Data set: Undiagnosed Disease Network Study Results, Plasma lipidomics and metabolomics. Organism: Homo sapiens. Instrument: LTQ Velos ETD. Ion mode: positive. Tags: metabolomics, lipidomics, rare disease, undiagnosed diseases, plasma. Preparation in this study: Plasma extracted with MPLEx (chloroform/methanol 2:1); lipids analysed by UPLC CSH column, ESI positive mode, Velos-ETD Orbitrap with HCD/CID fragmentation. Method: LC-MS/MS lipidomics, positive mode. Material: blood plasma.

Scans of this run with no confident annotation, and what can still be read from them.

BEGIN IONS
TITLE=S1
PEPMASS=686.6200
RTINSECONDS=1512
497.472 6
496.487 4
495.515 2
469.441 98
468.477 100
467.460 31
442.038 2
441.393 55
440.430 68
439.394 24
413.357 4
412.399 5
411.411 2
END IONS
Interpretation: Best ion formula, uncertain: C41H82NO6+. What was isolated is the M+2 isotope of that ion.

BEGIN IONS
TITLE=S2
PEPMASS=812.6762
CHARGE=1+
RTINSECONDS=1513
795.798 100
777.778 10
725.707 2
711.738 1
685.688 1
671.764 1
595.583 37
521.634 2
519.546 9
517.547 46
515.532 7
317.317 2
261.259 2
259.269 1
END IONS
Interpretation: The ion is C51H90NO6+. This scan alone may not settle the call. Much of the strong signal is not assigned to this ion.

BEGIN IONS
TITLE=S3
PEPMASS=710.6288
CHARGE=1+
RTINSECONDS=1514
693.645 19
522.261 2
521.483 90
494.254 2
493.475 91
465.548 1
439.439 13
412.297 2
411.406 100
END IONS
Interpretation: The ion is C43H84NO6+. This scan alone may not settle the call. (p = 0.98)

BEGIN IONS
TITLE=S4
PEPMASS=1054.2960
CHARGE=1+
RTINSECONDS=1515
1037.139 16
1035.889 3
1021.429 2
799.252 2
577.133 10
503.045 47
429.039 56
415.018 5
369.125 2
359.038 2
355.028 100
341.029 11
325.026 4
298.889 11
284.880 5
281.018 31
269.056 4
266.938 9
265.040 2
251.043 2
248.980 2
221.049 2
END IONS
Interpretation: Likely siloxane background ion. This scan alone may not settle the call. (p = 0.93)

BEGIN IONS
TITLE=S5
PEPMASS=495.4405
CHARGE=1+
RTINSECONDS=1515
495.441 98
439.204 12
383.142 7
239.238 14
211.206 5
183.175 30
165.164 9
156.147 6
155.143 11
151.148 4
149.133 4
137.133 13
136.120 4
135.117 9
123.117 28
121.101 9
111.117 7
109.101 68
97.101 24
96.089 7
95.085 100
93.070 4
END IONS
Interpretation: Best ion formula, uncertain: C31H59O4+.
Peaks:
495.441 C31H59O4+ (precursor)
239.238 C16H31O+
211.206 C14H27O+
183.175 C12H23O+
165.164 C12H21+
155.143 C10H19O+
137.133 C10H17+
135.117 C10H15+
123.117 C9H15+
121.101 C9H13+
111.117 C8H15+
109.101 C8H13+
97.101 C7H13+
95.085 C7H11+

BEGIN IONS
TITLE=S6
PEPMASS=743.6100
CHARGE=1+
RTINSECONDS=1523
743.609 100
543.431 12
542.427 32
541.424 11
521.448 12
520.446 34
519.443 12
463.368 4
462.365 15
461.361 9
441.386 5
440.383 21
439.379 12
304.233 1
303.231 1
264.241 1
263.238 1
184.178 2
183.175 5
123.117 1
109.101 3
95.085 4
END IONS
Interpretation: Fragments with one fitting formula: 109.101 C8H13+, 95.085 C7H11+.

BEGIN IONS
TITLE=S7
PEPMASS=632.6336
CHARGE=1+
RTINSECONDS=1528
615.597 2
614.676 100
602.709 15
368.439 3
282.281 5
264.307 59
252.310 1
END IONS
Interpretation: Best ion formula, uncertain: C42H82NO2+. This scan alone may not settle the call. Much of the strong signal is not assigned to this ion.

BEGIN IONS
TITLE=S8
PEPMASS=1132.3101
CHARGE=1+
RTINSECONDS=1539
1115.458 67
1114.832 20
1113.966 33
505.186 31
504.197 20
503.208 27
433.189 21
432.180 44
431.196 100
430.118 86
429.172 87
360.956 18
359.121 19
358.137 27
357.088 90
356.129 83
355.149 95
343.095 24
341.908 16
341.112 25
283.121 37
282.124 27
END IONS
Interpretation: Likely siloxane background ion. This scan alone may not settle the call. (p = 0.92)

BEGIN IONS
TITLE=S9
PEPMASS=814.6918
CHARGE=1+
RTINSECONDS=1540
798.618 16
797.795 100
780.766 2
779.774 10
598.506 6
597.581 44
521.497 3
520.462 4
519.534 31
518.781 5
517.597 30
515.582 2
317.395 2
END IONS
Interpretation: The ion is C51H92NO6+. This scan alone may not settle the call. Much of the strong signal is not assigned to this ion.

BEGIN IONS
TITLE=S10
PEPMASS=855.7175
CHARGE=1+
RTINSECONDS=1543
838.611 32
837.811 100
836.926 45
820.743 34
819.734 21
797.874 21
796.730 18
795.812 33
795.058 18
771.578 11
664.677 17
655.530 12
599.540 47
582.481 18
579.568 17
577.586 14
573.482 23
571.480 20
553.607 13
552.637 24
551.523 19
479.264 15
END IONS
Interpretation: Best ion formula, uncertain: C53H95N2O6+. This ion alone may not settle the call.

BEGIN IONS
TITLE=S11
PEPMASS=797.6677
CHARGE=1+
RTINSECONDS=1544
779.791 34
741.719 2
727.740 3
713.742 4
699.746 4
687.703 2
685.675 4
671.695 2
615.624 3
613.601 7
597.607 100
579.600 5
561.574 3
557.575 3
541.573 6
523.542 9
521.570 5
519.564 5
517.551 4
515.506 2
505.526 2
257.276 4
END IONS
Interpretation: Best ion formula, uncertain: C51H89O6+. This ion alone may not settle the call.

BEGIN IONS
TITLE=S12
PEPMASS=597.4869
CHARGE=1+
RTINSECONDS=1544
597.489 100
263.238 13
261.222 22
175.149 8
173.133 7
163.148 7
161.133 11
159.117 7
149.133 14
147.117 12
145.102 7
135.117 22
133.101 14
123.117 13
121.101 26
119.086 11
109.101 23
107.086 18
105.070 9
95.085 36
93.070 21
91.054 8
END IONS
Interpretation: C39H65O4+; most likely C39H66O5 as [M+H-H2O]+. No structure assigned. (p = 0.88).
Peaks:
597.489 C39H65O4+ (precursor)
263.238 C18H31O+
261.222 C18H29O+
175.149 C13H19+
173.133 C13H17+
163.148 C12H19+
161.133 C12H17+
159.117 C12H15+
149.133 C11H17+
147.117 C11H15+
145.102 C11H13+
135.117 C10H15+
133.101 C10H13+
123.117 C9H15+
121.101 C9H13+
119.086 C9H11+
109.101 C8H13+
107.086 C8H11+
105.070 C8H9+
95.085 C7H11+
93.070 C7H9+
91.054 C7H7+

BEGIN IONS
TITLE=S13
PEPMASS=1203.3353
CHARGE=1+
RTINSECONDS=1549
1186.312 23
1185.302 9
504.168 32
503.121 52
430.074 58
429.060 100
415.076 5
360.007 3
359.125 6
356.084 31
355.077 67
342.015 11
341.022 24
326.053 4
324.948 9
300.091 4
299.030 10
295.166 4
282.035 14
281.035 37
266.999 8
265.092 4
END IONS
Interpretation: Likely siloxane background ion. This scan alone may not settle the call. (p = 0.93)

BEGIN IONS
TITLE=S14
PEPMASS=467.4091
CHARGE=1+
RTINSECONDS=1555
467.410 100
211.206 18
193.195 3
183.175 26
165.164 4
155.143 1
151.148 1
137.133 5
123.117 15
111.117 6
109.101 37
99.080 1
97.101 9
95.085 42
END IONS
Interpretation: Best ion formula, uncertain: C29H55O4+. (p = 0.66).
Peaks:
467.410 C29H55O4+ (precursor)
211.206 C14H27O+
193.195 C14H25+
183.175 C12H23O+
165.164 C12H21+
137.133 C10H17+
123.117 C9H15+
111.117 C8H15+
109.101 C8H13+
97.101 C7H13+
95.085 C7H11+

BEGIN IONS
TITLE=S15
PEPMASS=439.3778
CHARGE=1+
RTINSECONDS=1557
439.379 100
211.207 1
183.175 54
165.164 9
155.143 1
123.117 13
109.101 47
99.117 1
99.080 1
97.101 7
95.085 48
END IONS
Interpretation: Best ion formula, uncertain: C27H51O4+. Likely class: Glycerolipids. (p = 0.80).
Peaks:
439.379 C27H51O4+ (precursor)
183.175 C12H23O+
165.164 C12H21+
123.117 C9H15+
109.101 C8H13+
97.101 C7H13+
95.085 C7H11+

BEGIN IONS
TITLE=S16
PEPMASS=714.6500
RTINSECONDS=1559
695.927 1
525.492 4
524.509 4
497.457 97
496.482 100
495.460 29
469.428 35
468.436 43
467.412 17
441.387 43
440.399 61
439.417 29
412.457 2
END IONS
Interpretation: Best ion formula, uncertain: C43H86NO6+. What was isolated is the M+2 isotope of that ion.

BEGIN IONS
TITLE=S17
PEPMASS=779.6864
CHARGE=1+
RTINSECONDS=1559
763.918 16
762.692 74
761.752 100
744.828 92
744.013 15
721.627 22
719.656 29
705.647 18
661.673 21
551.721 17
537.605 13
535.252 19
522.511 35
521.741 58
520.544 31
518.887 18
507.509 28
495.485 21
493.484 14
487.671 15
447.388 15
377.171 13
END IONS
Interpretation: Best ion formula, uncertain: C47H91N2O6+. This ion alone may not settle the call.

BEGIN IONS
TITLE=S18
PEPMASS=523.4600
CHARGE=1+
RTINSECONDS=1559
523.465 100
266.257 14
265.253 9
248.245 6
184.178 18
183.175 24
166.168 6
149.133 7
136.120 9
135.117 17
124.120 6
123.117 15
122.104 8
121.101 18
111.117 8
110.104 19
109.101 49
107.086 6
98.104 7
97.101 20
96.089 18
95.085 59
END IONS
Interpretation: Fragments with one fitting formula: 149.133 C11H17+, 135.117 C10H15+, 123.117 C9H15+, 121.101 C9H13+, 111.117 C8H15+, 109.101 C8H13+, 107.086 C8H11+, 97.101 C7H13+, 95.085 C7H11+.

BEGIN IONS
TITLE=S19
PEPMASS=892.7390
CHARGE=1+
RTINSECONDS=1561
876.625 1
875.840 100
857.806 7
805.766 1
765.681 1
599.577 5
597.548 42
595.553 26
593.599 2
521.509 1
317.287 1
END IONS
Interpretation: Best ion formula, uncertain: C57H98NO6+. Much of the strong signal is not assigned to this ion.

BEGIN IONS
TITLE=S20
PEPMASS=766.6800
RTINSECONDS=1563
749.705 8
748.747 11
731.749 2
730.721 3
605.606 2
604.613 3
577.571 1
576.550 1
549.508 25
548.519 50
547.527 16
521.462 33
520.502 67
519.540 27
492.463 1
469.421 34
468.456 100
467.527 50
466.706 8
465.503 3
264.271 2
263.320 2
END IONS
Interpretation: Best ion formula, uncertain: C47H90NO6+. What was isolated is the M+2 isotope of that ion.

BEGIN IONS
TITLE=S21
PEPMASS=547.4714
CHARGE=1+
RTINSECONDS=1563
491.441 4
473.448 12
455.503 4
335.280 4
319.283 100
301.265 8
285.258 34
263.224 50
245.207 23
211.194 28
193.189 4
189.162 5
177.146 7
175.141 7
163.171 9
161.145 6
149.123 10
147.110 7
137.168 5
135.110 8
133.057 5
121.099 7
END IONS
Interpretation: The ion is C35H63O4+. This scan alone may not settle the call.

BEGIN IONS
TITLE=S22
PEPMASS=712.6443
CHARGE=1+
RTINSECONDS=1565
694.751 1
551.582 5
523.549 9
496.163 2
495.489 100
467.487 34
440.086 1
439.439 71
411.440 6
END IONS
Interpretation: The ion is C43H86NO6+. This scan alone may not settle the call.
